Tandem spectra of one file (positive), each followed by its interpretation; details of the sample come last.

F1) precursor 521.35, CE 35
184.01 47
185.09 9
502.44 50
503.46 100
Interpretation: Best ion formula, uncertain: C26H51NO7P+. What was isolated is the M+1 isotope of that ion. tR 2380 s.

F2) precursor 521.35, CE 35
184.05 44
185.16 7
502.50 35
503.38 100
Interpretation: Best ion formula, uncertain: C26H51NO7P+. What was isolated is the M+1 isotope of that ion. tR 2381 s.

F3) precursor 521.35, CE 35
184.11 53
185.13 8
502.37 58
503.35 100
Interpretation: Best ion formula, uncertain: C26H51NO7P+. What was isolated is the M+1 isotope of that ion. tR 2383 s.

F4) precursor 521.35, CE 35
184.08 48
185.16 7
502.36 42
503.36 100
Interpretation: Best ion formula, uncertain: C26H51NO7P+. What was isolated is the M+1 isotope of that ion. tR 2384 s.

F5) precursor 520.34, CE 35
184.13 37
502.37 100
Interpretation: Best ion formula, uncertain: C26H51NO7P+. This scan alone may not settle the call. tR 2385 s.

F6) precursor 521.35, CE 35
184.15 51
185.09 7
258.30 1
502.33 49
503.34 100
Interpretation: Tentatively the lipid LPC 18:2 (C26H51NO7P, [M]+). What was isolated is the M+1 isotope of that ion. tR 2386 s.

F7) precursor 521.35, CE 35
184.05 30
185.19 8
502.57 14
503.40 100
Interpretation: Best ion formula, uncertain: C26H51NO7P+. What was isolated is the M+1 isotope of that ion. tR 2388 s.

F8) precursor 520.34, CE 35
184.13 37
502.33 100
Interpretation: Tentatively the lipid LPC 18:2 (C26H50NO7P, [M+H]+). This scan alone may not settle the call. tR 2389 s.

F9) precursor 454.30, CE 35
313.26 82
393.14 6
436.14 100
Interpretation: Best ion formula, uncertain: C21H45NO7P+. This scan alone may not settle the call. tR 2389 s.

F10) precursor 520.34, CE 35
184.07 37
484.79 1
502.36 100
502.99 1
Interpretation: Best ion formula, uncertain: C26H51NO7P+. This scan alone may not settle the call. tR 2391 s.

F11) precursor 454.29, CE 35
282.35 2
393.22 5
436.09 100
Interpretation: Best ion formula, uncertain: C21H45NO7P+. This scan alone may not settle the call. tR 2392 s.

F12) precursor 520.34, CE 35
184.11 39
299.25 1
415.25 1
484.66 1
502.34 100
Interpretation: Best ion formula, uncertain: C26H51NO7P+. This scan alone may not settle the call. tR 2392 s.

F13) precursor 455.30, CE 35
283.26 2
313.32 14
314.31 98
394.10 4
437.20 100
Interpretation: Best ion formula, uncertain: C21H45NO7P+. What was isolated is the M+1 isotope of that ion. tR 2393 s.

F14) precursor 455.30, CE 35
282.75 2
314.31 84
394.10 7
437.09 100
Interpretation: Best ion formula, uncertain: C21H45NO7P+. What was isolated is the M+1 isotope of that ion. tR 2394 s.

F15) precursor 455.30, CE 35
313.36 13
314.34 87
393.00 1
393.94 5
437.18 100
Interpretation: Best ion formula, uncertain: C21H45NO7P+. What was isolated is the M+1 isotope of that ion. tR 2397 s.

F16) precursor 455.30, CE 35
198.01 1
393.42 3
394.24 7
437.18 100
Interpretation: Best ion formula, uncertain: C21H45NO7P+. What was isolated is the M+1 isotope of that ion. tR 2399 s.

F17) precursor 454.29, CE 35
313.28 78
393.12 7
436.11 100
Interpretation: Best ion formula, uncertain: C21H45NO7P+. This scan alone may not settle the call. tR 2401 s.

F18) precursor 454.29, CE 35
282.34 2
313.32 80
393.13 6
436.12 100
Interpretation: Best ion formula, uncertain: C21H45NO7P+. This scan alone may not settle the call. tR 2403 s.

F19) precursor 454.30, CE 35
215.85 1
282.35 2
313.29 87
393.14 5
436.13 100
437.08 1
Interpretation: Best ion formula, uncertain: C21H45NO7P+. This scan alone may not settle the call. tR 2405 s.

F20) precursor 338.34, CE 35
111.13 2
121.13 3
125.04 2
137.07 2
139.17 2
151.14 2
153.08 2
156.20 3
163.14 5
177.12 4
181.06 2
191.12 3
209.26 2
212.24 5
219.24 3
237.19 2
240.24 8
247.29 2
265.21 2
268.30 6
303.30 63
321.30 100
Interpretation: Composition C22H44NO+; not identified further. This scan alone may not settle the call. tR 2408 s.

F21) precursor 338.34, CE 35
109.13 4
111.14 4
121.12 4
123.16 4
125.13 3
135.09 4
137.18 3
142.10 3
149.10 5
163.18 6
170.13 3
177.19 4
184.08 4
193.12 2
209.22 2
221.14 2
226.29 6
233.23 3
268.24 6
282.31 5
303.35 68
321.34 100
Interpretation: Composition C22H44NO+; not identified further. This scan alone may not settle the call. tR 2409 s.

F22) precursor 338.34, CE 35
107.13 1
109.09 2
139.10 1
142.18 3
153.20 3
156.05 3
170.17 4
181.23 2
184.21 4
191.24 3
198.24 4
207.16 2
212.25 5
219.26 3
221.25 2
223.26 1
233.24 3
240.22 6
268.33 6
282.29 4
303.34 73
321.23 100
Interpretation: Composition C22H44NO+; not identified further. This scan alone may not settle the call. tR 2427 s.

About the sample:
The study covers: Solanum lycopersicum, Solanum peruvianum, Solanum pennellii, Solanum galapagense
Acquired on: LTQ-FT (Thermo Fisher Scientific)
This injection: cultivar: LA0716; tissue: fruit; organism: Solanum pennellii
Title: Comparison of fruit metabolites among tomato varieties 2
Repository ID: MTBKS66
